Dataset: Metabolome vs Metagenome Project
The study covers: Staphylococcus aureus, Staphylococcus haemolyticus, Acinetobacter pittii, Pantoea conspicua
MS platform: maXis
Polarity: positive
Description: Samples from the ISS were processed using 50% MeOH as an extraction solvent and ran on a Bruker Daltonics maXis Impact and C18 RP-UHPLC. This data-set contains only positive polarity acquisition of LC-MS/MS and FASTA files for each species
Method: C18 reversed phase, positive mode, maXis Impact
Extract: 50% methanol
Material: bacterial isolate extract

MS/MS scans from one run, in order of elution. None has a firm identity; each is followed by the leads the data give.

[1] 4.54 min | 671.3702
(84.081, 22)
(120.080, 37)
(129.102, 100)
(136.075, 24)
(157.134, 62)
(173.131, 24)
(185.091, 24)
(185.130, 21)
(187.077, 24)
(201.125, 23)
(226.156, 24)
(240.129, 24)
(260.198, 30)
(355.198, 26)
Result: Low-mass fragments fit 157.134 C8H17N2O+, 120.080 C8H10N+, 84.081 C5H10N+. Commonly read as 120.080 (phenylalanine immonium), 84.081 (lysine or pipecolate immonium), though other structures fit. Formula: undetermined. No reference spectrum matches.

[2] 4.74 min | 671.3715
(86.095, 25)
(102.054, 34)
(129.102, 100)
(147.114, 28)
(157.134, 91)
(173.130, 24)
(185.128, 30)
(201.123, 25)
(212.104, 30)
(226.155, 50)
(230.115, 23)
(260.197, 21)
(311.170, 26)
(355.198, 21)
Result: Low-mass fragments fit 157.134 C8H17N2O+, 102.054 C4H8NO2+. Formula: undetermined. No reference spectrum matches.

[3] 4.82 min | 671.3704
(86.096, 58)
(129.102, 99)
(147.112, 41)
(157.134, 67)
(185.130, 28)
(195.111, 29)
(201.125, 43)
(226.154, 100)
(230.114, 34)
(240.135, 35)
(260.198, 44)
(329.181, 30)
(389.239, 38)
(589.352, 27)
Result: Low-mass fragments fit 157.134 C8H17N2O+, 147.112 C6H15N2O2+, 129.102 C6H13N2O+, 86.096 C5H12N+. Commonly read as 86.096 (leucine or isoleucine immonium), though other structures fit. Formula: undetermined. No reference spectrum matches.

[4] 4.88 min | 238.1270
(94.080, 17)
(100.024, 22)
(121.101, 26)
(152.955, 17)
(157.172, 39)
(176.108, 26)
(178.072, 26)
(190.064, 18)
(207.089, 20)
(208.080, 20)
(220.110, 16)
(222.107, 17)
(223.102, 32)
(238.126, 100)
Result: Ion formula probably C13H20NOS+. This scan alone may not settle the call. Some main peaks are unassigned, so the spectrum may be mixed.

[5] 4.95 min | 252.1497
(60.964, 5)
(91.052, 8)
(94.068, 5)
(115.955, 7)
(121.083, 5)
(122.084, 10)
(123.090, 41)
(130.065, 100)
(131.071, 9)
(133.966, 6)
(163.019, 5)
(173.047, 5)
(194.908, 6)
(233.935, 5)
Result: Likely formula C16H17N3 ([M+H]+, ion C16H18N3+). Confidence 0.82.
Annotated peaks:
m/z 122.084 C7H10N2+•
m/z 130.065 C9H8N+

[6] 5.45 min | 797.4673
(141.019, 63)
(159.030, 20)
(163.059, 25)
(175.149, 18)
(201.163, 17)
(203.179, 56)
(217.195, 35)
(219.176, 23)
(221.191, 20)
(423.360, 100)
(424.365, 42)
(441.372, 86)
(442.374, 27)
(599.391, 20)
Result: [M+H]+ of C42H68O14; a weak lead is Soyasaponin III, CC1(C)CC(O)C2(C)CCC3(C)C(=CCC4C5(C)CCC(OC6OC(C(=O)O)C(O)C(O)C6OC6OC(CO)C(O)C(O)C6O)C(C)(CO)C5CCC43C)C2C1 or something close to it. Confidence 0.68.
Annotated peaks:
m/z 141.019 C6H5O4+
m/z 159.030 C6H7O5+
m/z 163.059 C6H11O5+
m/z 175.149 C13H19+
m/z 201.163 C15H21+
m/z 203.179 C15H23+
m/z 217.195 C16H25+
m/z 423.360 C30H47O+
m/z 441.372 C30H49O2+
m/z 599.391 C36H55O7+
Chance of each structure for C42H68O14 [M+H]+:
Soyasaponin III, CC1(C)CC(O)C2(C)CCC3(C)C(=CCC4C5(C)CCC(OC6OC(C(=O)O)C(O)C(O)C6OC6OC(CO)C(O)C(O)C6O)C(C)(CO)C5CCC43C)C2C1, p=68%
CC1(C)CC2C3=CCC4C5(C)CCC(OC6OC(C(=O)O)C(O)C(O)C6OC6OC(CO)C(O)C(O)C6O)C(C)(CO)C5CCC4(C)C3(C)CCC2(C)CC1O, p=7%
not listed, p=25%

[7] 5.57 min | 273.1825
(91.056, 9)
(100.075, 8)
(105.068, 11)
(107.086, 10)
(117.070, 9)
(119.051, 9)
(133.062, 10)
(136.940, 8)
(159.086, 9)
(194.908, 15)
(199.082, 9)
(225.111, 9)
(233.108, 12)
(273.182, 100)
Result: Composition C16H26NaO2+; not identified further. This ion alone may not settle the call.

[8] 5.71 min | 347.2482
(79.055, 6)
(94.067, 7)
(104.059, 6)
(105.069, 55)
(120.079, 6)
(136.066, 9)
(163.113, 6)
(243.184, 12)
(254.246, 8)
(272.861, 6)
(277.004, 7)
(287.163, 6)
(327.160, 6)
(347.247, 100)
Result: Ion formula probably C24H31N2+.

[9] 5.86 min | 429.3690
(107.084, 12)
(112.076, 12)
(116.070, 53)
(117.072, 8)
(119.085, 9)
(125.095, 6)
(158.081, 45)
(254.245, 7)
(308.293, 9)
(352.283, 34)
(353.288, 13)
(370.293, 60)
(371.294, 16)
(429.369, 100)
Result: Candidate ion formulas, none certain: C24H49N2O4+ (64% of fragment height). If right, neutral C24H48N2O4, [M+H]+. Under C24H49N2O4+: main product ions: 370.293 C21H40NO4+, 352.283 C21H38NO3+, 308.293 C20H38NO+, 158.081 C7H12NO3+, 125.095 C8H13O+, 119.085 C9H11+, 116.070 C5H10NO2+, 112.076 C6H10NO+. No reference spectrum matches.

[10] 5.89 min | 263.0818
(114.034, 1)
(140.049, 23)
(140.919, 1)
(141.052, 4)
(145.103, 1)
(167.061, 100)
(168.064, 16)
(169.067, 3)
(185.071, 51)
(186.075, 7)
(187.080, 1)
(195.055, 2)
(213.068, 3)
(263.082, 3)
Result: [M+H]+ of C16H10N2O2; best candidate, uncertain: furan-2-yl(9H-pyrido[3,4-b]indol-1-yl)methanone, O=C(c1ccco1)c1nccc2c1[nH]c1ccccc12. Confidence 0.66.
Annotated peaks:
m/z 140.049 C10H6N+
m/z 167.061 C11H7N2+
m/z 263.082 precursor
Chance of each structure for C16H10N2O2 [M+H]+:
furan-2-yl(9H-pyrido[3,4-b]indol-1-yl)methanone, O=C(c1ccco1)c1nccc2c1[nH]c1ccccc12, p=66%
furan-2-yl(pyrrolo[1,2-a]quinoxalin-4-yl)methanone, O=C(c1ccco1)c1nc2ccccc2n2cccc12, p=3%
not listed, p=31%

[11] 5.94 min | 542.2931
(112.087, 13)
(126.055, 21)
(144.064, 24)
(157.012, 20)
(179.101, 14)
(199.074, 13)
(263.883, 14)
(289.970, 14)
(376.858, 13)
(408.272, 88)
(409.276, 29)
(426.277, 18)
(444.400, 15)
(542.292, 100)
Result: Composition C25H45NNaO10+; not identified further. This ion alone may not settle the call.

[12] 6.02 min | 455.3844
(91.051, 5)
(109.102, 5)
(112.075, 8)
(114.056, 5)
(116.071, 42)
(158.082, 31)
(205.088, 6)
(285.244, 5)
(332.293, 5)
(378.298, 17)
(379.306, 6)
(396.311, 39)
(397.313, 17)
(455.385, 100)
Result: Ion formula probably C26H51N2O4+. Confidence 0.54.
Annotated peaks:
m/z 91.051 C2H7N2O2+
m/z 109.102 C8H13+
m/z 112.075 C6H10NO+
m/z 114.056 C5H8NO2+
m/z 116.071 C5H10NO2+
m/z 378.298 C23H40NO3+
m/z 379.306 C23H41NO3+•
m/z 396.311 C23H42NO4+
m/z 455.385 precursor

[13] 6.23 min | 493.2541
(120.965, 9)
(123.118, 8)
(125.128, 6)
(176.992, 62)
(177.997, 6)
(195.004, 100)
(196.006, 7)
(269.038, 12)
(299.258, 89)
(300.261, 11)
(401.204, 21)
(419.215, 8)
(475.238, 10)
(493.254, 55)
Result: Probably LPG 15:0, C21H43O9P, as [M+Na]+. Confidence 0.90.
Annotated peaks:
m/z 176.992 C3H7NaO5P+
m/z 195.004 C3H9NaO6P+
m/z 269.038 C6H15NaO8P+
m/z 299.258 C18H35O3+
m/z 401.204 C18H35NaO6P+
m/z 419.215 C18H37NaO7P+
m/z 493.254 precursor

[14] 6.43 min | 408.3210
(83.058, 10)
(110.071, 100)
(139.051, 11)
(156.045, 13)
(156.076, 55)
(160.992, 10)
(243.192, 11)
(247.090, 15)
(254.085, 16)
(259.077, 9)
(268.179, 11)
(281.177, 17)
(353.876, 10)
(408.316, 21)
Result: [M+H]+ of C23H41N3O3; a weak lead is CCCCCCCCCCCCCCCCC(=O)NC(Cc1ncc[nH]1)C(=O)O or something close to it. Likely class: Carboxylic acids and derivatives. Confidence 0.58.
Annotated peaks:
m/z 110.071 C5H8N3+
m/z 156.045 C10H6NO+
m/z 156.076 C6H10N3O2+
m/z 268.179 C14H24N2O3+•
Chance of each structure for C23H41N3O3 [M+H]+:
CCCCCCCCCCCCCCCCC(=O)NC(Cc1ncc[nH]1)C(=O)O, p=18%
2-(heptadecanoylamino)-3-(1H-imidazol-5-yl)propanoic acid, CCCCCCCCCCCCCCCCC(=O)NC(Cc1cnc[nH]1)C(=O)O (in silico), p=4%
not listed, p=78%

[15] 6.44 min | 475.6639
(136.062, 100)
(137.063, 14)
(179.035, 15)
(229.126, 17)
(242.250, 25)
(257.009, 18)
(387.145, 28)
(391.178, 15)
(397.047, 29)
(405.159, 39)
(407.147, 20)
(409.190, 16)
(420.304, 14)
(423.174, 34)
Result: Formula: undetermined. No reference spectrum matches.

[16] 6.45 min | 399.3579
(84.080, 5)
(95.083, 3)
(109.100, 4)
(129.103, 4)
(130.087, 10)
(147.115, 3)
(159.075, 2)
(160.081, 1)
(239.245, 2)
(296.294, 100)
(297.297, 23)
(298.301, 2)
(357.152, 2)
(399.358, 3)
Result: [M+H]+ of C23H46N2O3; probably pendecamaine, CCCCCCCCCCCCCCCC(=O)NCCC[N+](C)(C)CC(=O)[O-] or a near isomer. Confidence 0.79.
Annotated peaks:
m/z 84.080 C5H10N+
m/z 130.087 C6H12NO2+
m/z 296.294 C19H38NO+
m/z 399.358 precursor
Chance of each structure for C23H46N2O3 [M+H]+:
pendecamaine, CCCCCCCCCCCCCCCC(=O)NCCC[N+](C)(C)CC(=O)[O-], p=79%
not listed, p=21%

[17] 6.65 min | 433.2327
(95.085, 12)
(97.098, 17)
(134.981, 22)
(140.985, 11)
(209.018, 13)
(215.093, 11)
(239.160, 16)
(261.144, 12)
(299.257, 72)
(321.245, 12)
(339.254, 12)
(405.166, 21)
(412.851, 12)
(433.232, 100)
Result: A weak lead: LPA 16:0, C19H39O7P, [M+Na]+.

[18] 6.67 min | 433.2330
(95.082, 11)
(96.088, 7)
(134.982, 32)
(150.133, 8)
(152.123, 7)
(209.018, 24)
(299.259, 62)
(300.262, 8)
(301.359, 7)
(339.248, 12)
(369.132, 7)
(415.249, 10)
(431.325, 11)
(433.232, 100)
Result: Ion formula probably C19H39NaO7P+. This ion alone may not settle the call. Confidence 0.65.
Annotated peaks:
m/z 134.982 CH5NaO4P+
m/z 209.018 C4H11NaO6P+
m/z 299.259 C18H35O3+
m/z 339.248 C18H36NaO4+
m/z 433.232 precursor

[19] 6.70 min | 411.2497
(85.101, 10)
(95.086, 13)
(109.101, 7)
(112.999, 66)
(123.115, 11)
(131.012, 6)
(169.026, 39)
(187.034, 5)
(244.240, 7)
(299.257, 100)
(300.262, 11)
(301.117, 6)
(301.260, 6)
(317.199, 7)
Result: A weak lead: LPA 16:0, C19H39O7P, [M+H]+. Confidence 0.58.
Annotated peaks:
m/z 85.101 C6H13+
m/z 95.086 C7H11+
m/z 109.101 C8H13+
m/z 112.999 CH6O4P+
m/z 169.026 C4H10O5P+
m/z 299.257 C18H35O3+

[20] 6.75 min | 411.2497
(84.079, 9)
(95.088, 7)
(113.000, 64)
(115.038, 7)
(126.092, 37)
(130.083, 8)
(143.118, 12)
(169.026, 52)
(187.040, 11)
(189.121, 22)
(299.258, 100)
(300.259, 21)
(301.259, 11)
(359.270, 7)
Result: Likely formula C19H39O7P ([M+H]+, ion C19H40O7P+). This scan alone may not settle the call. Confidence 0.81.
Annotated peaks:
m/z 113.000 CH6O4P+
m/z 115.038 C5H7O3+
m/z 169.026 C4H10O5P+
m/z 299.258 C18H35O3+

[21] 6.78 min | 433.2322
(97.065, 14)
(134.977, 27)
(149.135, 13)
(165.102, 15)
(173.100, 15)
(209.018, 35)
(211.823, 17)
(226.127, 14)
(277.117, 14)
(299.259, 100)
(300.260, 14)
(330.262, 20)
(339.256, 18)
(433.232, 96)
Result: Ion formula probably C19H39NaO7P+. This ion alone may not settle the call.

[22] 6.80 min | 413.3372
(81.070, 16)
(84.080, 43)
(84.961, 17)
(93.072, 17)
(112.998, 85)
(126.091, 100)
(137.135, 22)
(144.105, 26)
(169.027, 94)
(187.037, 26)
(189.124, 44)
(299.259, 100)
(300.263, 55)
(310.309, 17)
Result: Composition C23H45N2O4+; not identified further. This scan alone may not settle the call.

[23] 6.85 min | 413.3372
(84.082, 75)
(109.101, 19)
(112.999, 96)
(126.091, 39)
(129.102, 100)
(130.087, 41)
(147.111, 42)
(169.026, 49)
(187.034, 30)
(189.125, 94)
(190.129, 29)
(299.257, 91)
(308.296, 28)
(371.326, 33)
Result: Composition C23H45N2O4+; not identified further. This scan alone may not settle the call.

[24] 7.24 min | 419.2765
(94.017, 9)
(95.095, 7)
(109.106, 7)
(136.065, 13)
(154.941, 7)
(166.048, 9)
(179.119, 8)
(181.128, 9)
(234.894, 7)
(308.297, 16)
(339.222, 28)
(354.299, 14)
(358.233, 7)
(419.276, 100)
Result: Formula: undetermined. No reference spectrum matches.

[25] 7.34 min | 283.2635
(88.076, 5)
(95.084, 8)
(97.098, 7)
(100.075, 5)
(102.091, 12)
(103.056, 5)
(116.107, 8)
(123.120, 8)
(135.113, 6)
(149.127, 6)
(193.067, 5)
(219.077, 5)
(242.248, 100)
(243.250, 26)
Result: Ion formula probably C18H35O2+. Some main peaks are unassigned, so the spectrum may be mixed.

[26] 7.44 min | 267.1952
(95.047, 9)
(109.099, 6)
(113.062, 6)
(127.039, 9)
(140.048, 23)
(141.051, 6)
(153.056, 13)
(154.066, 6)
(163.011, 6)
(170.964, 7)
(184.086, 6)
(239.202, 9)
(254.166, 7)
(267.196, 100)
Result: Ion formula probably C16H27O3+. This scan alone may not settle the call.

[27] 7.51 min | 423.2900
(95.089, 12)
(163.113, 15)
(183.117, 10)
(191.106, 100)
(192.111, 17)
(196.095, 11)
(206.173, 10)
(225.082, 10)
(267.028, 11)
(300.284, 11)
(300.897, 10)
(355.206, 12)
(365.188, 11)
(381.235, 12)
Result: Ion formula probably C28H39O3+. Some main peaks are unassigned, so the spectrum may be mixed.

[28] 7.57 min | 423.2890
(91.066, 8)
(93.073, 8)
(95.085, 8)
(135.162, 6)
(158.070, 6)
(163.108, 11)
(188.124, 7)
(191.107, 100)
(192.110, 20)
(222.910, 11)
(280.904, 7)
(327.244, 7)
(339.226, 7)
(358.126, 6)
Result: Ion formula probably C28H39O3+. Confidence 0.72.
Annotated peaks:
m/z 95.085 C7H11+
m/z 191.107 C12H15O2+

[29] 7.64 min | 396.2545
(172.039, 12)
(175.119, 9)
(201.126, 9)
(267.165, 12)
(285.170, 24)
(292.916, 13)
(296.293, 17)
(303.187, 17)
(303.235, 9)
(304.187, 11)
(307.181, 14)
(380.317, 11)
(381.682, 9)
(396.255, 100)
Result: Ion formula probably C25H34NO3+. This scan alone may not settle the call.
